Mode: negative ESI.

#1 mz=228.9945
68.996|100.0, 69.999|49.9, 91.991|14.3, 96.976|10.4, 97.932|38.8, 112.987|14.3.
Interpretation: Ion formula C4H3F6O4-; adduct and structure open. This scan alone may not settle the call. RT 611 s. Collision energy 53.

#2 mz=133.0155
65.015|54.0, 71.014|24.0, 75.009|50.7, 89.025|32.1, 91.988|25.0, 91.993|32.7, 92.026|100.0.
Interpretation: Tentative composition C5HN4O-. Much of the strong signal is not assigned to this ion. RT 615 s. Collision energy 53.

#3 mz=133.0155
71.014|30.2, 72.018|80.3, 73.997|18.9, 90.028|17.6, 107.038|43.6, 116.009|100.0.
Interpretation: Tentative composition C5HN4O-. This scan alone may not settle the call. Much of the strong signal is not assigned to this ion. RT 617 s. Collision energy 53.

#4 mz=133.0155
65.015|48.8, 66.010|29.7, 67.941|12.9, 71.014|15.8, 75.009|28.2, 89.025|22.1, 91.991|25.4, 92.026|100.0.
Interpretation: Tentative composition C5HN4O-. Much of the strong signal is not assigned to this ion. RT 618 s. Collision energy 53.

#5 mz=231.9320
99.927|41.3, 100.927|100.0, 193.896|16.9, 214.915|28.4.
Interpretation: Likely inorganic or metal-containing ion. RT 627 s. Collision energy 53.

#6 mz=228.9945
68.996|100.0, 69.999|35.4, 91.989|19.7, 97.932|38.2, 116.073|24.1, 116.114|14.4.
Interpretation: Tentative composition C4H3F6O4-. This scan alone may not settle the call. Much of the strong signal is not assigned to this ion. RT 637 s. Collision energy 53.

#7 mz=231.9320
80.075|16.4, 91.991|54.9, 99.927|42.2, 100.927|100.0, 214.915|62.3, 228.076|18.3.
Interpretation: Likely inorganic or metal-containing ion. RT 640 s. Collision energy 53.

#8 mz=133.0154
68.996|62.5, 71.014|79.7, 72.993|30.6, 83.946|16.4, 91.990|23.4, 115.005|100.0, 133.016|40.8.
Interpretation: Tentative composition C5HN4O-. This scan alone may not settle the call. RT 649 s. Collision energy 53.

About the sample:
MS platform: Thermo Q Exactive Orbitrap
Preparation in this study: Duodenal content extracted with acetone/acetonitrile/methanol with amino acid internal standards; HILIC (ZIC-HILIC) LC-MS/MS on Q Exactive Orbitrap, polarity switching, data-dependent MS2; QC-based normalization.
Sample: run type: pooled QC; chromatography: HILIC; Merck SeQuant ZIC-HILIC (150 x 2.1 mm, 5 µm); material: Duodenum; treatment group: Quality Control
Title: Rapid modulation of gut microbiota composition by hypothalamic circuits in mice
